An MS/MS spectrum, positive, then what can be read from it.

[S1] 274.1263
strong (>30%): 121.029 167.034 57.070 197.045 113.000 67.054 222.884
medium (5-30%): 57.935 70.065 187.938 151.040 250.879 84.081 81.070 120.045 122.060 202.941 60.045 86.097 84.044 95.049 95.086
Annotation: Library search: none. Formula: undetermined. By mass alone: 122.060 C7H8NO+, 95.086 C7H11+, 95.049 C6H7O+, 86.097 C5H12N+, 84.081 C5H10N+, 84.044 C4H6NO+, 81.070 C6H9+, 70.065 C4H8N+, 67.054 C5H7+, 60.045 C2H6NO+, 57.070 C4H9+. RT 345 s.

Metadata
Sample origin: Mus musculus
Acquired on: Q Exactive
Material: cecum tissue
Time: 12 days post infection
Treatment: Trypanosoma cruzi infection
Health: Chagas disease
Method: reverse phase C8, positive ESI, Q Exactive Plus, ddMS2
Project: Mice GIMap Large-Intestine Positive
